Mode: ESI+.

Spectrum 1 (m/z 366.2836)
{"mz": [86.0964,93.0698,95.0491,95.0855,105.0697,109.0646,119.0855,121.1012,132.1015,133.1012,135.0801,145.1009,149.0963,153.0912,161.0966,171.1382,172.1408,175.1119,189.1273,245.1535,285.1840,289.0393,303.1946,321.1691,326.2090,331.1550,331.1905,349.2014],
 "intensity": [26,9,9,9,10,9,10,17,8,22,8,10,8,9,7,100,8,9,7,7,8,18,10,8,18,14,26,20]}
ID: Low-mass fragments fit 145.1009 C11H13+, 133.1012 C10H13+, 121.1012 C9H13+, 119.0855 C9H11+, 105.0697 C8H9+, 95.0855 C7H11+, 93.0698 C7H9+, 86.0964 C5H12N+. Commonly read as 86.0964 (leucine or isoleucine immonium), though other structures fit. No formula scored well. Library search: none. Retention time: 8.7 min.

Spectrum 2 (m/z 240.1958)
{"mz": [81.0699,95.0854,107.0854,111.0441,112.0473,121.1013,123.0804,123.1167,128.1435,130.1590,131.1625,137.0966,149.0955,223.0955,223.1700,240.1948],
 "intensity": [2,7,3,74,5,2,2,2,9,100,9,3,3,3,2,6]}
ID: Low-mass fragments fit 130.1590 C8H20N+, 128.1435 C8H18N+, 95.0854 C7H11+. No formula scored well. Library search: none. Retention time: 8.7 min.

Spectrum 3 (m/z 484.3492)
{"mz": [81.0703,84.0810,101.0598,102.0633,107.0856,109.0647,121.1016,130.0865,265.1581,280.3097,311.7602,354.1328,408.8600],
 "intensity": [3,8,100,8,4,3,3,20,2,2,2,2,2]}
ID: Low-mass fragments fit 130.0865 C6H12NO2+, 84.0810 C5H10N+. No formula scored well. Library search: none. Retention time: 8.8 min.

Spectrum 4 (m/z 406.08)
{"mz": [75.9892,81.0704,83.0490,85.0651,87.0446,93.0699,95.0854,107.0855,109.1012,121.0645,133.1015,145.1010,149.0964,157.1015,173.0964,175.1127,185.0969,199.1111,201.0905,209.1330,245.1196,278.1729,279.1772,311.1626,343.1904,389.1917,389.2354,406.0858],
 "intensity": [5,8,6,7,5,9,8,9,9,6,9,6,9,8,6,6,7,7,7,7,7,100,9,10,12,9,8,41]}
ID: Low-mass fragments fit 157.1015 C12H13+, 149.0964 C10H13O+, 145.1010 C11H13+, 133.1015 C10H13+, 109.1012 C8H13+, 107.0855 C8H11+, 95.0854 C7H11+, 93.0699 C7H9+, 85.0651 C5H9O+, 81.0704 C6H9+. No formula scored well. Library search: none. Retention time: 8.8 min.

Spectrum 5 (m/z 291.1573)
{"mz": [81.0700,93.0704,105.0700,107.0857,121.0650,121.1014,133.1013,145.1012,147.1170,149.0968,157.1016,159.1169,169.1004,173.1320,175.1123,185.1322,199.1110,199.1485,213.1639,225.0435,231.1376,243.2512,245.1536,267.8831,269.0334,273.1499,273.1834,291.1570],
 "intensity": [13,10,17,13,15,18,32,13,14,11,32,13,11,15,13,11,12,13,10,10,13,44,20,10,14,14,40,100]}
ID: Low-mass fragments fit 173.1320 C13H17+, 159.1169 C12H15+, 149.0968 C10H13O+, 147.1170 C11H15+, 145.1012 C11H13+, 133.1013 C10H13+, 121.1014 C9H13+, 121.0650 C8H9O+, 107.0857 C8H11+, 105.0700 C8H9+, 93.0704 C7H9+, 81.0700 C6H9+. No formula scored well. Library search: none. Retention time: 8.8 min.

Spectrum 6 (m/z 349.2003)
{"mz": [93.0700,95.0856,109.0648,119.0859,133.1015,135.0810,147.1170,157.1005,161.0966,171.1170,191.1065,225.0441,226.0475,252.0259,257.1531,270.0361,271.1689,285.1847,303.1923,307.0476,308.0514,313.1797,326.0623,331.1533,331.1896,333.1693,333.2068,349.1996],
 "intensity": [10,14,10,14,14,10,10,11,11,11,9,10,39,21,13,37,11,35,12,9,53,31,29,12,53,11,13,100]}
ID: Low-mass fragments fit 171.1170 C13H15+, 157.1005 C12H13+, 147.1170 C11H15+, 135.0810 C9H11O+, 133.1015 C10H13+, 119.0859 C9H11+, 95.0856 C7H11+, 93.0700 C7H9+. No formula scored well. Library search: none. Retention time: 8.8 min.

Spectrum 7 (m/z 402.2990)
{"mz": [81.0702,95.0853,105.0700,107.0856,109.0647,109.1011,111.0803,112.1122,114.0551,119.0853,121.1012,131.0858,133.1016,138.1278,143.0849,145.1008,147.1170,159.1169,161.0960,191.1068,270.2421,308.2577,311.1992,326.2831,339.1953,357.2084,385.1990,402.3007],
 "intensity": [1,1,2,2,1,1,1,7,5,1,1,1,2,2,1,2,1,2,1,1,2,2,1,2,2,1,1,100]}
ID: Low-mass fragments fit 159.1169 C12H15+, 147.1170 C11H15+, 145.1008 C11H13+, 143.0849 C11H11+, 138.1278 C9H16N+, 133.1016 C10H13+, 131.0858 C10H11+, 121.1012 C9H13+, 119.0853 C9H11+, 114.0551 C5H8NO2+, 112.1122 C7H14N+, 109.1011 C8H13+, 107.0856 C8H11+, 105.0700 C8H9+, 95.0853 C7H11+, 81.0702 C6H9+. No formula scored well. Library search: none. Retention time: 8.8 min.

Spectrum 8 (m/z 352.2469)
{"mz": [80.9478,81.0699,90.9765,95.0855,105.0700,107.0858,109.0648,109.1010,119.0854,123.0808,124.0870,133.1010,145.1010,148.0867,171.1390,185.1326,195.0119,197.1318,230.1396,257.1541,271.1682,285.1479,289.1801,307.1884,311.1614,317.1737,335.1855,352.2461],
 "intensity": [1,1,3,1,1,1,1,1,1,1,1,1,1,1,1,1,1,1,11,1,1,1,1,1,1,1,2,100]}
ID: Low-mass fragments fit 171.1390 C10H19O2+, 148.0867 C8H10N3+, 145.1010 C11H13+, 133.1010 C10H13+, 123.0808 C8H11O+, 119.0854 C9H11+, 109.1010 C8H13+, 107.0858 C8H11+, 105.0700 C8H9+, 95.0855 C7H11+, 81.0699 C6H9+. No formula scored well. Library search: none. Retention time: 8.8 min.

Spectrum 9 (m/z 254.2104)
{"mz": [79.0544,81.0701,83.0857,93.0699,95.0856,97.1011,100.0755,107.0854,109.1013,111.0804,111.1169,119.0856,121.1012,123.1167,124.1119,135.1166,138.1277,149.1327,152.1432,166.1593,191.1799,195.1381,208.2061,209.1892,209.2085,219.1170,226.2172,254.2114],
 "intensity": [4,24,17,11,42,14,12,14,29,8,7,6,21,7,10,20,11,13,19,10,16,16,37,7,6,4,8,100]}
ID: Low-mass fragments fit 166.1593 C11H20N+, 152.1432 C10H18N+, 149.1327 C11H17+, 138.1277 C9H16N+, 135.1166 C10H15+, 124.1119 C8H14N+, 123.1167 C9H15+, 121.1012 C9H13+, 111.1169 C8H15+, 109.1013 C8H13+, 107.0854 C8H11+, 97.1011 C7H13+, 95.0856 C7H11+, 93.0699 C7H9+, 83.0857 C6H11+, 81.0701 C6H9+, 79.0544 C6H7+. No formula scored well. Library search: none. Retention time: 8.9 min.

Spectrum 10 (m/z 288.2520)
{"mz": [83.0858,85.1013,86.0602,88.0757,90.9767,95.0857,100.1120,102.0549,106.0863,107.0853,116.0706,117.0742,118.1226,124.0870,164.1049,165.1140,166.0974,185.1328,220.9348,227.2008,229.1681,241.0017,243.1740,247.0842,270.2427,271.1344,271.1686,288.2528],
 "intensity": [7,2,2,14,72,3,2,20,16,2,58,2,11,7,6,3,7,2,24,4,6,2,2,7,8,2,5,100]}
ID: Low-mass fragments fit 118.1226 C6H16NO+, 116.0706 C5H10NO2+, 106.0863 C4H12NO2+, 102.0549 C4H8NO2+, 88.0757 C4H10NO+, 83.0858 C6H11+. No formula scored well. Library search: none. Retention time: 8.9 min.

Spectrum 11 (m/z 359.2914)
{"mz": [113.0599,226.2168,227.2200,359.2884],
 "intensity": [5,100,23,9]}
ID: No formula scored well. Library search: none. Retention time: 9.0 min.

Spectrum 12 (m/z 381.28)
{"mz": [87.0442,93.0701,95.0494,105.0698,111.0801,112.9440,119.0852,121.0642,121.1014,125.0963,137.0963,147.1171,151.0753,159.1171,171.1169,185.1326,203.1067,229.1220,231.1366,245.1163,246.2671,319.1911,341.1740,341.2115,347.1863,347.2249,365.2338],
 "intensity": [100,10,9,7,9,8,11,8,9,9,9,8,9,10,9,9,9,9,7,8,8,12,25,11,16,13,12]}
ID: Low-mass fragments fit 171.1169 C13H15+, 159.1171 C12H15+, 147.1171 C11H15+, 121.1014 C9H13+, 119.0852 C9H11+, 105.0698 C8H9+, 95.0494 C6H7O+, 93.0701 C7H9+, 87.0442 C4H7O2+. No formula scored well. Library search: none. Retention time: 9.0 min.

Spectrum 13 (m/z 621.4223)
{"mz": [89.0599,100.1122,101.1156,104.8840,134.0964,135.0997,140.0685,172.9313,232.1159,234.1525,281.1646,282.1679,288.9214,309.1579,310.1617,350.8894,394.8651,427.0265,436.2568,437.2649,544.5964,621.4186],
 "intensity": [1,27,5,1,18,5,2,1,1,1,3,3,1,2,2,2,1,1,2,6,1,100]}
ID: Low-mass fragments fit 134.0964 C9H12N+, 100.1122 C6H14N+. No formula scored well. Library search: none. Retention time: 9.1 min.

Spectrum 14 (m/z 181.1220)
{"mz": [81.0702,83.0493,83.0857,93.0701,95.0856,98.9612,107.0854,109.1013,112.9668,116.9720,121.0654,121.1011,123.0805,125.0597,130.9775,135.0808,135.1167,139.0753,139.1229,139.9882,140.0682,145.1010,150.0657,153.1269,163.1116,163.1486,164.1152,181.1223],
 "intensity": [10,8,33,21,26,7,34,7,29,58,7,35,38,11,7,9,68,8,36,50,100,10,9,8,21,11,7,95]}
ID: Low-mass fragments fit 139.1229 C8H15N2+, 135.1167 C10H15+, 135.0808 C9H11O+, 121.1011 C9H13+, 121.0654 C8H9O+, 109.1013 C8H13+, 107.0854 C8H11+, 95.0856 C7H11+, 93.0701 C7H9+, 83.0857 C6H11+, 81.0702 C6H9+. No formula scored well. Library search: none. Retention time: 9.1 min.

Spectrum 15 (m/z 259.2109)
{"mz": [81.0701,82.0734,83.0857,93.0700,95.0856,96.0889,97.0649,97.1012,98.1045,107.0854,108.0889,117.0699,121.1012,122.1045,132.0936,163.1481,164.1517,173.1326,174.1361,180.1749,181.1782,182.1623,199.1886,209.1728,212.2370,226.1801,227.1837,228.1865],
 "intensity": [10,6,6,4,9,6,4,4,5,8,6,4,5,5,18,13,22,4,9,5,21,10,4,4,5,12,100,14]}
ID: Low-mass fragments fit 83.0857 C6H11+. No formula scored well. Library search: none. Retention time: 9.1 min.

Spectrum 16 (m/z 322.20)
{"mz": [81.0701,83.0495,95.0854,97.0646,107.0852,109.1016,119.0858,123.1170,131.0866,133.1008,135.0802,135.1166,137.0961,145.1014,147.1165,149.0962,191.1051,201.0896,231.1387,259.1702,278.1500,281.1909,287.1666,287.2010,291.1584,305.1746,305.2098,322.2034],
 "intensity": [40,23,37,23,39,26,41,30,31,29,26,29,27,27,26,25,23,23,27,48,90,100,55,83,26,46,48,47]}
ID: Low-mass fragments fit 147.1165 C11H15+, 145.1014 C11H13+, 135.1166 C10H15+, 133.1008 C10H13+, 123.1170 C9H15+, 119.0858 C9H11+, 109.1016 C8H13+, 107.0852 C8H11+, 95.0854 C7H11+, 83.0495 C5H7O+, 81.0701 C6H9+. No formula scored well. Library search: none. Retention time: 9.1 min.

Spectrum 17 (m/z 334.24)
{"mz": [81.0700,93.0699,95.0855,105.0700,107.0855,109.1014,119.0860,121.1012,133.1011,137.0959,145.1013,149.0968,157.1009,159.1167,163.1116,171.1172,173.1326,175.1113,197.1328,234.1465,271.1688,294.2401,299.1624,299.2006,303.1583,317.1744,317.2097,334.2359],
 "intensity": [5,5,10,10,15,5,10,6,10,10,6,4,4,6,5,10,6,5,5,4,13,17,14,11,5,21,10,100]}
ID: Low-mass fragments fit 171.1172 C13H15+, 149.0968 C10H13O+, 133.1011 C10H13+, 121.1012 C9H13+, 119.0860 C9H11+, 109.1014 C8H13+, 107.0855 C8H11+, 105.0700 C8H9+, 95.0855 C7H11+, 93.0699 C7H9+, 81.0700 C6H9+. No formula scored well. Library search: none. Retention time: 9.1 min.

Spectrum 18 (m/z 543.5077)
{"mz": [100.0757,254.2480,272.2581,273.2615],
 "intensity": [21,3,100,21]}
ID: Possibly a dimer of the ion at 272.2581. No formula scored well. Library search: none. Retention time: 9.2 min.

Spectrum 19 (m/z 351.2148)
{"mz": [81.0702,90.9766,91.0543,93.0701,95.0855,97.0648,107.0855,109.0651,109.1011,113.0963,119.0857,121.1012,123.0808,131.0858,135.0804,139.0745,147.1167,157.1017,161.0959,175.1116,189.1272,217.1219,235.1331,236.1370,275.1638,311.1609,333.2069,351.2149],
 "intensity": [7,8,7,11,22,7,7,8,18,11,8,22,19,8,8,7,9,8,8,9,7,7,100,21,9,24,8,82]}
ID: Low-mass fragments fit 157.1017 C12H13+, 147.1167 C11H15+, 131.0858 C10H11+, 123.0808 C8H11O+, 121.1012 C9H13+, 119.0857 C9H11+, 109.1011 C8H13+, 109.0651 C7H9O+, 107.0855 C8H11+, 95.0855 C7H11+, 93.0701 C7H9+, 91.0543 C7H7+, 81.0702 C6H9+. No formula scored well. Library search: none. Retention time: 9.2 min.

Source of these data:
Source given for the study: environmental samples
Mass spectrometer: Q Exactive
Preparation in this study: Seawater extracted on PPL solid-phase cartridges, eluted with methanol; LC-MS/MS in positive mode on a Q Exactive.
Material: seawater dissolved organic matter
Extract: PPL solid-phase extraction
Method: positive mode
Data set: Marine DOM Hawaii K-Bay Survey
